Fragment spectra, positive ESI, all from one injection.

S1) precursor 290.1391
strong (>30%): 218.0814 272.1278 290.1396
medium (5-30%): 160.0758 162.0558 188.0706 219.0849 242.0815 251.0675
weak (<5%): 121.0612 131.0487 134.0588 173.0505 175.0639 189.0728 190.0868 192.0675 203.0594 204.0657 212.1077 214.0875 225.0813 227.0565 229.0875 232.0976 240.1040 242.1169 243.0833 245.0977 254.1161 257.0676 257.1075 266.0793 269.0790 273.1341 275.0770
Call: C16H20NO4+; most likely C16H19NO4 as [M+H]+. No structure assigned. Likely class: Quinolines and derivatives. Observed at 2.0 min.
Annotated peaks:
  290.1396 precursor
  272.1278 C16H18NO3+ (loss of H2O)
  242.0815 C14H12NO3+ (loss of C2H8O)
  218.0814 C12H12NO3+ (loss of C4H8O)
  190.0868 C11H12NO2+
  188.0706 C11H10NO2+
  162.0558 C9H8NO2+
  160.0758 C10H10NO+
Structure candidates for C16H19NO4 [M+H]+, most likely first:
  Balfourodine, COc1cccc2c(=O)c3c(n(C)c12)OC(C(C)(C)O)C3 (0.12)
  COc1cccc2c3c(c(=O)n(C)c12)CC(C(C)(C)O)O3 (0.12)
  COc1c2c(nc3c(OC)cccc13)OC(C)(C)C(O)C2 (0.07)
  COc1c2c(nc3c(OC)cccc13)OC(C(C)(C)O)C2 (0.04)
  not listed (0.65)

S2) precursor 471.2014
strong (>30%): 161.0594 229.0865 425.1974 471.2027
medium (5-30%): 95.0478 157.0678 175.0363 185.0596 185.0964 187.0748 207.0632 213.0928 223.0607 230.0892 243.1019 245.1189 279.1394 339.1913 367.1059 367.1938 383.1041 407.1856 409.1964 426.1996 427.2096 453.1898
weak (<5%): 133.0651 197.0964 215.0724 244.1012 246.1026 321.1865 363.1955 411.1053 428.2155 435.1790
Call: Likely Limonin, CC1(C)OC2CC(=O)OCC23C1CC(=O)C1(C)C3CCC2(C)C(c3ccoc3)OC(=O)C3OC321 or a close isomer (C26H30O8, [M+H]+). Likely class: Steroids and steroid derivatives. Observed at 2.0 min.
Annotated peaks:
  471.2027 precursor
  453.1898 C26H29O7+ (loss of H2O)
  435.1790 C26H27O6+ (loss of 2 H2O)
  427.2096 C25H31O6+ (loss of CO2)
  425.1974 C25H29O6+ (loss of CH2O2)
  407.1856 C25H27O5+ (loss of CH2O2 + H2O)
  363.1955 C24H27O3+
  243.1019 C15H15O3+
  229.0865 C14H13O3+
  223.0607 C11H11O5+
  197.0964 C14H13O+
  187.0748 C12H11O2+
  185.0964 C13H13O+
  185.0596 C12H9O2+
  161.0594 C10H9O2+
  133.0651 C9H9O+
Structure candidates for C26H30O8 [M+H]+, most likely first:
  Limonin, CC1(C)OC2CC(=O)OCC23C1CC(=O)C1(C)C3CCC2(C)C(c3ccoc3)OC(=O)C3OC321 (0.34)
  CC1(C)OC2CC(=O)OCC23C1CC(=O)C1(C)C3CCC2(C)C(c3ccco3)OC(=O)C3OC321 (0.06)
  CC(C)(O)C1CC(=O)C2(C)C3C(CC4(C)C(c5ccoc5)OC(=O)C5OC542)OC(=O)C=CC13C (0.05)
  CC1(O)CC2CC(=O)OCC23C1CC(=O)C1(C)C3CCC2(C)C(c3ccoc3)OC(=O)C3OC321 (0.05)
  CC1(C)OC2CCC(=O)OC23C1CC(=O)C1(C)C3CCC2(C)C(c3ccoc3)OC(=O)C3OC321 (0.03)
  not listed (0.47)

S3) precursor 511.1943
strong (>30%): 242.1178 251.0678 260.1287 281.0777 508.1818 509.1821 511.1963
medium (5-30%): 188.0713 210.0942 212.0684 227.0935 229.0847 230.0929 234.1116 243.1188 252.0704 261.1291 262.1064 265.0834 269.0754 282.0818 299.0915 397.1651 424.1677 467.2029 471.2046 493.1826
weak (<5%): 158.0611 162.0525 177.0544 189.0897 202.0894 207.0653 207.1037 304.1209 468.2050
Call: Best ion formula, uncertain: C26H32NaO9+. This scan alone may not settle the call. Observed at 2.0 min.

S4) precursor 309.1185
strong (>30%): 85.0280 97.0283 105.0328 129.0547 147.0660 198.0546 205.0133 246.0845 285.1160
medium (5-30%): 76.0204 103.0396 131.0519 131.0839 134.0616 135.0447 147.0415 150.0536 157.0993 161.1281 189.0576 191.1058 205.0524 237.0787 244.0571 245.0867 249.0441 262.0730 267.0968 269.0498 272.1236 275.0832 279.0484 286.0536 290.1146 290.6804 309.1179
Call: Best ion formula, uncertain: C12H21O9+. Observed at 2.0 min.

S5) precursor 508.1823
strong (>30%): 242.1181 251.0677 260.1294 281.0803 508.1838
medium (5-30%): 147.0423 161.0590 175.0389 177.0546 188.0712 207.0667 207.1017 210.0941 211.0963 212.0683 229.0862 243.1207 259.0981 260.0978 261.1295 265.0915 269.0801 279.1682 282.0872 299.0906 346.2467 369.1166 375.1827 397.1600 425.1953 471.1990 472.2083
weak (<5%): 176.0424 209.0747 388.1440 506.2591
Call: Ion formula C24H30NO11+; adduct and structure open. This scan alone may not settle the call. Observed at 2.0 min.

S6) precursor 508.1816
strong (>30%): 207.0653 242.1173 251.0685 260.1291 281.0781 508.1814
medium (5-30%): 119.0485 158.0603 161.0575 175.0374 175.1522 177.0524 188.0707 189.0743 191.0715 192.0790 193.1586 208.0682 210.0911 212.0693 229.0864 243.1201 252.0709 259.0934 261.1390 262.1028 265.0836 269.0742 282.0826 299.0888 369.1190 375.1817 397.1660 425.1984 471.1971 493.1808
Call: C24H30NO11+; most likely C24H29NO11 as [M+H]+. No structure assigned. This scan alone may not settle the call. Observed at 2.1 min.
Annotated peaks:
  508.1814 precursor
  397.1660 C23H25O6+
  375.1817 C21H27O6+
  369.1190 C17H21O9+
  260.1291 C15H18NO3+
  242.1173 C15H16NO2+
  229.0864 C14H13O3+
  210.0911 C14H12NO+
  207.0653 C11H11O4+
  193.1586 C13H21O+
  188.0707 C11H10NO2+
  158.0603 C10H8NO+
  119.0485 C8H7O+

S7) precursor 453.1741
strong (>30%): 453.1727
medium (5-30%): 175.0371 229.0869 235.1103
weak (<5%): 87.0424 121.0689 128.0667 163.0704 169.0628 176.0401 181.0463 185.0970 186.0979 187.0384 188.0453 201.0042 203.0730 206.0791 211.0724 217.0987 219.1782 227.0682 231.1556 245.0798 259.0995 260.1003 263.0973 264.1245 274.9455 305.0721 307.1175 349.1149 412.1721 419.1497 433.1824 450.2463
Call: Ion formula C20H30NaO10+; adduct and structure open. Another ion of the same compound would help confirm this. Observed at 2.1 min.

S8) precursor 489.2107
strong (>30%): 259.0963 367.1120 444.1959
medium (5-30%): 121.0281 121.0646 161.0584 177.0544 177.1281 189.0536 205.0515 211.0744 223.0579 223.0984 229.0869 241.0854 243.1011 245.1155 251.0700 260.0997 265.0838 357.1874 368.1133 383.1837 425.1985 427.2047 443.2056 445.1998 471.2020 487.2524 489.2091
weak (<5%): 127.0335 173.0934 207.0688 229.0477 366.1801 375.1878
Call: Losses from the precursor: CH2O2 to 443.2056. By mass alone: 121.0646 C8H9O+. Observed at 2.1 min.

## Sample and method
Organism or sample type: Citrus sinensis
Mass spectrometer: maXis 4G
Preparation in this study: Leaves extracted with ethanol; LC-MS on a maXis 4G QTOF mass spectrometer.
Method: maXis 4G LC-MS
Extract: ethanol
Material: leaf
Data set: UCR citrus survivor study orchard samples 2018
